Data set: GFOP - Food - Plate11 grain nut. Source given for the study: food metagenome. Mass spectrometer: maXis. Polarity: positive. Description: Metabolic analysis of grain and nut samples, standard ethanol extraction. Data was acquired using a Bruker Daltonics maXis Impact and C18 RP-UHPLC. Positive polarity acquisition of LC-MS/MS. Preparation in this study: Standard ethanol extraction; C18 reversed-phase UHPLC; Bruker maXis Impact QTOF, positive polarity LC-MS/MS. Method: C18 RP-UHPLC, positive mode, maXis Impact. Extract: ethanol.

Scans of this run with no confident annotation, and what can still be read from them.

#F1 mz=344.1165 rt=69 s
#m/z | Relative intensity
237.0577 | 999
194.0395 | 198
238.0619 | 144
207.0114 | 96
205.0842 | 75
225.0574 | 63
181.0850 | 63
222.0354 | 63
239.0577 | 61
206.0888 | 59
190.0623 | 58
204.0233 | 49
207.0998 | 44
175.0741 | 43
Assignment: Reads as calcium adduct ion (CaC17H22NO4+).

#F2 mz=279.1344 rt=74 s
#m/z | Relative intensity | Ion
133.0646 | 999 | C9H9O+ (loss of C5H10N2O3)
105.0699 | 178 | C8H9+ (loss of C6H10N2O4)
130.0495 | 161 | C5H8NO3+ (loss of C9H11NO)
134.0675 | 111 | 
146.0612 | 61 | 
170.9741 | 42 | 
132.0445 | 38 | 
Assignment: Best ion formula, uncertain: C14H19N2O4+.
Possible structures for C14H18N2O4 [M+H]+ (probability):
  NC(=O)CCC(NCC=Cc1ccc(O)cc1)C(=O)O (in silico) (0.10)
  other (0.90)

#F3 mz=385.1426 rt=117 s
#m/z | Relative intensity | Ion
237.0572 | 999 | C12H13O3S+ (loss of C5H12N2O3)
181.0853 | 466 | C10H13O3+
194.0391 | 323 | C10H10O2S+•
225.0576 | 241 | C11H13O3S+ (loss of C6H12N2O3)
238.0614 | 131 | 
326.1057 | 126 | C15H20NO5S+ (loss of C2H5NO)
196.0535 | 116 | 
222.1126 | 105 | C12H16NO3+ (loss of C5H9NO3S)
227.0718 | 84 | 
205.0863 | 79 | C12H13O3+ (loss of C5H12N2O3S)
206.0852 | 72 | C8H16NO3S+ (loss of C9H9NO3)
191.0942 | 70 | 
195.0437 | 62 | 
221.1037 | 61 | 
Assignment: Best ion formula, uncertain: C17H25N2O6S+.

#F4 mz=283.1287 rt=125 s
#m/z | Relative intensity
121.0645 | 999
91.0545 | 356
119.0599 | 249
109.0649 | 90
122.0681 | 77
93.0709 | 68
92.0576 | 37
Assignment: Ranked ion formulas (unconfirmed): C13H19N2O5+ (score 0.90, explains 86%). Top candidate: [M+H]+ of C13H18N2O5. If C13H19N2O5+: fragment formulas: 121.0645 C8H9O+, 119.0599 C7H7N2+, 109.0649 C7H9O+, 91.0545 C7H7+.

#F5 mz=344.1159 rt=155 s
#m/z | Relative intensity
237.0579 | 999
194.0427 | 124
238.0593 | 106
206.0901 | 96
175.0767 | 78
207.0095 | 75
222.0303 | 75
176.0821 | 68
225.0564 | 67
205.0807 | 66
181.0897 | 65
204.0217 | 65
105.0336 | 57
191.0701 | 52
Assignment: Reads as calcium adduct ion (CaC17H22NO4+).

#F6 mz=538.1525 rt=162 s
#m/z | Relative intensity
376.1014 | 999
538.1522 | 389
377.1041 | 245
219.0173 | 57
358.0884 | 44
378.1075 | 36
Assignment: Ranked ion formulas (unconfirmed): C28H28NO8S+ (score 0.43, explains 100%).

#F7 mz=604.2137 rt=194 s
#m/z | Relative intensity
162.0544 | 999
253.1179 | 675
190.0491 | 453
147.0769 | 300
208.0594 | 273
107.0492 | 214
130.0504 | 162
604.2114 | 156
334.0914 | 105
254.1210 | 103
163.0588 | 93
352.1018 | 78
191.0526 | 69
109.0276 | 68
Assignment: Small ions: 130.0504 C5H8NO3+, 107.0492 C7H7O+.

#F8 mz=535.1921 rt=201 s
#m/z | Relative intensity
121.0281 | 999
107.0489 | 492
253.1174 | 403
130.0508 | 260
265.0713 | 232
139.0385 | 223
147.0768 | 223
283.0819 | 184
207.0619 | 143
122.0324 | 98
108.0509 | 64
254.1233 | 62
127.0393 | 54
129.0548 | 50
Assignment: Small ions: 129.0548 C6H9O3+, 127.0393 C6H7O3+. Ranked ion formulas (unconfirmed): C25H31N2O11+ (score 0.23, explains 80%).

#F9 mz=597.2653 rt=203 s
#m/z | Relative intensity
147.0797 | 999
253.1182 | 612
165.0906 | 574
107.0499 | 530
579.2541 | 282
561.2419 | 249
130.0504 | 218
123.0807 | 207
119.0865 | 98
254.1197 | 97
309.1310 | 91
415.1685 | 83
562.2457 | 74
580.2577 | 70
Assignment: Losses from the precursor: H2O to 579.2541, 2 H2O to 561.2419. Small ions: 130.0504 C5H8NO3+, 123.0807 C8H11O+.

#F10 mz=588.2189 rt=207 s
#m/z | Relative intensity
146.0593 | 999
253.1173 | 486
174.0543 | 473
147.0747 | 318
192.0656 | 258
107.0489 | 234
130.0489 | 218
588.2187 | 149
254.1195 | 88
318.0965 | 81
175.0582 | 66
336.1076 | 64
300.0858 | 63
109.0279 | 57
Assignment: Small ions: 130.0489 C5H8NO3+, 107.0489 C7H7O+.

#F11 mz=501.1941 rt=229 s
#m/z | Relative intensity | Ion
501.1946 | 999 | C21H34NaO12+ precursor
335.0949 | 531 | C11H20NaO10+ (loss of C10H14O2)
191.1068 | 250 | C12H15O2+
499.1813 | 131 | 
336.0963 | 126 | 
131.0861 | 88 | C10H11+
369.1540 | 85 | C18H25O8+ (loss of C3H9NaO4)
317.0892 | 71 | 
192.1137 | 57 | C12H16O2+•
280.9359 | 50 | 
337.1089 | 42 | C11H22NaO10+ (loss of C10H12O2)
283.0806 | 40 | C13H15O7+
Assignment: Best ion formula, uncertain: C21H34NaO12+.

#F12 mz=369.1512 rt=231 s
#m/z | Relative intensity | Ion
369.1511 | 999 | C16H26NaO8+ precursor
191.1032 | 183 | C10H16NaO2+ (loss of C6H10O6)
131.0863 | 144 | C10H11+
367.1328 | 123 | 
203.0517 | 122 | C6H12NaO6+ (loss of C10H14O2)
189.0888 | 105 | C10H14NaO2+ (loss of C6H12O6)
149.0922 | 91 | 
241.0730 | 65 | 
313.9461 | 54 | 
Assignment: Best ion formula, uncertain: C16H26NaO8+.

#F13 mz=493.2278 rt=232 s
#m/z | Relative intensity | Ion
167.1061 | 999 | C10H15O2+
121.1003 | 820 | C9H13+
149.0967 | 788 | C10H13O+
123.1166 | 225 | C9H15+
139.1120 | 198 | C9H15O+
129.0519 | 164 | 
122.1048 | 124 | 
85.0286 | 122 | C4H5O2+
150.0993 | 122 | 
147.0650 | 108 | C6H11O4+
111.0430 | 103 | C6H7O2+
168.1093 | 99 | 
121.0637 | 95 | C8H9O+
181.0470 | 58 | 
Assignment: C22H37O12+; most likely C22H36O12 as [M+H]+. No structure assigned.

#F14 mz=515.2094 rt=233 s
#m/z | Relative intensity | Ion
515.2109 | 999 | C22H36NaO12+ precursor
349.1093 | 310 | C12H22NaO10+ (loss of C10H14O2)
369.1512 | 184 | C16H26NaO8+ (loss of C6H10O4)
513.1933 | 184 | 
189.0882 | 77 | C10H14NaO2+
165.0542 | 65 | C9H9O3+
350.1160 | 53 | 
370.1568 | 52 | 
181.0481 | 42 | 
162.0567 | 41 | 
146.0589 | 38 | 
371.1654 | 34 | C16H28NaO8+ (loss of C6H8O4)
123.0422 | 34 | C5H8NaO2+
273.0807 | 31 | C8H17O10+
Assignment: Best ion formula, uncertain: C22H36NaO12+.

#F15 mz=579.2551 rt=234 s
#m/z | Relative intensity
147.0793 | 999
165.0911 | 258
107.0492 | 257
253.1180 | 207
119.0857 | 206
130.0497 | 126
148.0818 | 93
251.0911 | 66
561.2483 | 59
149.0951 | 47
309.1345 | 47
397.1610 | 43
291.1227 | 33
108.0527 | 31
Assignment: Small ions: 130.0497 C5H8NO3+, 119.0857 C9H11+, 107.0492 C7H7O+.

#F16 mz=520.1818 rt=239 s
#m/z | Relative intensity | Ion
207.0644 | 999 | C11H11O4+
175.0384 | 422 | C10H7O3+
219.1008 | 265 | C13H15O3+
177.1287 | 189 | 
195.1391 | 185 | 
208.0661 | 148 | 
159.1161 | 103 | C12H15+
176.0450 | 63 | 
147.0419 | 59 | 
213.1510 | 54 | 
369.1123 | 49 | C24H17O4+ (loss of CH13NO7)
181.0488 | 49 | C9H9O4+
107.0456 | 48 | 
337.1007 | 48 | 
Assignment: Best ion formula, uncertain: C25H30NO11+.

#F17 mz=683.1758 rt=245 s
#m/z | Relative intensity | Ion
287.0565 | 999 | 
147.0430 | 842 | C9H7O2+
231.0658 | 760 | C13H11O4+
273.0751 | 717 | C15H13O5+
275.0557 | 577 | C14H11O6+
285.0743 | 532 | C16H13O5+
123.0433 | 407 | C7H7O2+
107.0491 | 387 | C7H7O+
255.0636 | 377 | 
393.0934 | 319 | 
409.0902 | 294 | C22H17O8+
243.0648 | 240 | C14H11O4+
139.0386 | 231 | C7H7O3+
151.0387 | 230 | C8H7O3+
Assignment: C37H31O13+; most likely C37H30O13 as [M+H]+. No structure assigned.
Possible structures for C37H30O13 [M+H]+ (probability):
  O=C(OC1Cc2c(O)cc(O)c(C3c4c(O)cc(O)cc4OC(c4ccc(O)cc4)C3O)c2OC1c1ccc(O)c(O)c1)c1ccc(O)cc1 (in silico) (0.17)
  other (0.83)

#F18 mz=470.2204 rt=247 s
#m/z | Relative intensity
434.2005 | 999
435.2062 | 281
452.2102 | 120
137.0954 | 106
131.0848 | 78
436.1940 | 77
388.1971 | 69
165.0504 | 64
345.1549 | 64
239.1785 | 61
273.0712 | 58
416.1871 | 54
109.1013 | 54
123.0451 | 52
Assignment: Losses from the precursor: H2O to 452.2102. Small ions: 131.0848 C10H11+, 109.1013 C8H13+.

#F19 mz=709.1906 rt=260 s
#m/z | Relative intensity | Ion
147.0442 | 999 | C9H7O2+
287.0534 | 646 | C15H11O6+
231.0661 | 447 | 
273.0759 | 344 | C15H13O5+
275.0544 | 338 | C14H11O6+
285.0749 | 318 | C16H13O5+
107.0492 | 298 | C7H7O+
123.0418 | 293 | 
393.0977 | 267 | C22H17O7+
139.0386 | 208 | C7H7O3+
167.0329 | 208 | C8H7O4+
151.0365 | 172 | 
274.0798 | 159 | 
267.0645 | 156 | C16H11O4+
Assignment: C39H33O13+; most likely C39H32O13 as [M+H]+. No structure assigned. Class: Flavonoids.
Possible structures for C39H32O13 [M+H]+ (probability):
  O=C(C=Cc1ccc(O)cc1)OC1Cc2c(O)cc(O)c(C3c4c(O)cc(O)cc4OC(c4ccc(O)cc4)C3O)c2OC1c1ccc(O)c(O)c1 (in silico) (0.17)
  other (0.83)

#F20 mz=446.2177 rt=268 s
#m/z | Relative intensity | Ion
181.0845 | 999 | 
204.0774 | 501 | C12H12O3+•
219.1010 | 433 | C13H15O3+
231.1015 | 425 | C14H15O3+
205.0852 | 310 | C12H13O3+
207.0992 | 298 | 
182.0910 | 205 | 
188.0828 | 201 | C12H12O2+•
399.1812 | 198 | C23H27O6+ (loss of CH5NO)
446.2192 | 183 | C24H32NO7+ precursor
176.0828 | 157 | C11H12O2+•
202.0961 | 136 | 
196.0947 | 125 | 
181.0497 | 121 | C9H9O4+
Assignment: Best ion formula, uncertain: C24H32NO7+.

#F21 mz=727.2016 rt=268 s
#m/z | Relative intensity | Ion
181.0491 | 999 | C9H9O4+
287.0544 | 955 | C15H11O6+
107.0489 | 723 | C7H7O+
231.0654 | 630 | C13H11O4+
393.0944 | 626 | 
275.0546 | 617 | C14H11O6+
147.0439 | 599 | C9H7O2+
273.0757 | 460 | C15H13O5+
285.0764 | 406 | C16H13O5+
255.0645 | 356 | C15H11O4+
167.0342 | 332 | C8H7O4+
243.0627 | 300 | 
139.0377 | 237 | 
151.0384 | 226 | C8H7O3+
Assignment: Best ion formula, uncertain: C39H35O14+.

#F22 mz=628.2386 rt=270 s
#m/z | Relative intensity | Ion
165.0546 | 999 | C9H9O3+
181.0497 | 910 | C9H9O4+
123.0440 | 831 | C7H7O2+
149.0593 | 743 | C9H9O2+
177.0542 | 574 | C10H9O3+
299.0917 | 296 | C17H15O5+
497.1440 | 133 | C26H25O10+ (loss of C6H13NO2)
166.0573 | 99 | 
182.0526 | 93 | 
150.0638 | 72 | 
300.0919 | 65 | C9H18NO10+
124.0465 | 64 | 
178.0584 | 58 | 
498.1498 | 45 | 
Assignment: Best ion formula, uncertain: C32H38NO12+.

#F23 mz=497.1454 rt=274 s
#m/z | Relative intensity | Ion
139.0386 | 999 | C7H7O3+
123.0437 | 703 | C7H7O2+
207.0648 | 259 | C11H11O4+
273.0751 | 199 | C15H13O5+
175.0391 | 124 | C10H7O3+
151.0386 | 100 | C8H7O3+
165.0546 | 97 | C9H9O3+
181.0494 | 87 | C9H9O4+
140.0422 | 70 | 
124.0470 | 63 | 
147.0436 | 62 | C9H7O2+
177.0548 | 50 | C10H9O3+
274.0798 | 50 | 
208.0698 | 45 | 
Assignment: C26H25O10+; most likely C26H24O10 as [M+H]+. No structure assigned.

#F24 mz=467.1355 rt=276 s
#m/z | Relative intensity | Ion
139.0384 | 999 | C7H7O3+
123.0436 | 658 | C7H7O2+ from *c1ccc(O)c(OC)c1
177.0544 | 316 | C10H9O3+ feruloyl acylium
145.0287 | 153 | C9H5O2+
273.0741 | 150 | C15H13O5+ from *C1Cc2c(O)cc(O)cc2OC1c1ccc(O)c(O)c1
140.0422 | 98 | 
151.0374 | 74 | 
124.0474 | 59 | 
147.0405 | 38 | 
Assignment: Likely COc1cc(C=CC(=O)OC2Cc3c(O)cc(O)cc3OC2c2ccc(O)c(O)c2)ccc1O (C25H22O9, [M+H]+).
Possible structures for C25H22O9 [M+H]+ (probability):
  COc1cc(C=CC(=O)OC2Cc3c(O)cc(O)cc3OC2c2ccc(O)c(O)c2)ccc1O (0.74)
  other (0.26)

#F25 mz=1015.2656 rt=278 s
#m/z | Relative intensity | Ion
273.0761 | 999 | C15H13O5+
391.0811 | 748 | C22H15O7+
231.0648 | 742 | C13H11O4+
421.0918 | 536 | C23H17O8+
123.0441 | 403 | C7H7O2+
409.0932 | 387 | C22H17O8+
393.0963 | 385 | C22H17O7+
147.0436 | 332 | C9H7O2+
285.0757 | 316 | C16H13O5+
107.0497 | 257 | C7H7O+
181.0502 | 245 | C9H9O4+
527.1337 | 215 | 
287.0549 | 213 | C15H11O6+
743.1970 | 208 | C39H35O15+
Assignment: Best ion formula, uncertain: C54H47O20+.

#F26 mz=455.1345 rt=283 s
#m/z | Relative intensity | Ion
181.0497 | 999 | C9H9O4+
139.0383 | 853 | C7H7O3+
107.0487 | 837 | C7H7O+
123.0436 | 148 | C7H7O2+
151.0387 | 90 | C8H7O3+
182.0515 | 69 | 
257.0789 | 68 | 
171.0636 | 63 | 
140.0434 | 59 | 
273.0763 | 55 | C15H13O5+ (loss of C9H10O4)
108.0523 | 52 | 
Assignment: C24H23O9+; most likely C24H22O9 as [M+H]+. No structure assigned.

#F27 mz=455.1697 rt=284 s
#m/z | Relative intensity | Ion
139.0390 | 999 | C7H7O3+
123.0441 | 867 | C7H7O2+
273.0749 | 300 | C15H13O5+ (loss of C10H14O3)
181.0495 | 230 | C9H9O4+
107.0493 | 202 | C7H7O+
147.0806 | 159 | C10H11O+
151.0372 | 124 | 
140.0426 | 93 | 
119.0851 | 83 | C9H11+
124.0462 | 64 | 
274.0784 | 49 | 
147.0457 | 40 | 
255.0664 | 32 | 
182.0541 | 31 | 
Assignment: Best ion formula, uncertain: C25H27O8+.

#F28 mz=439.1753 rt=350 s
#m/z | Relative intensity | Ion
139.0383 | 999 | C7H7O3+
123.0439 | 664 | C7H7O2+
273.0757 | 202 | C15H13O5+ (loss of C10H14O2)
149.0961 | 181 | C10H13O+
140.0425 | 66 | 
151.0388 | 59 | C8H7O3+
121.0649 | 58 | C8H9O+
109.0645 | 52 | C7H9O+
124.0471 | 43 | 
274.0793 | 38 | 
147.0429 | 31 | 
Assignment: Best ion formula, uncertain: C25H27O7+.

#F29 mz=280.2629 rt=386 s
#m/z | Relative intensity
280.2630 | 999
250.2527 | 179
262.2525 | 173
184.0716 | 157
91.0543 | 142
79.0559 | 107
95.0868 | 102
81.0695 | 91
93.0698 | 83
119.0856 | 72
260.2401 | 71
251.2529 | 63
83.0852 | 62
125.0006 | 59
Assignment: Losses from the precursor: H2O to 262.2525, CH2O to 250.2527. Small ions: 93.0698 C7H9+, 83.0852 C6H11+, 81.0695 C6H9+.
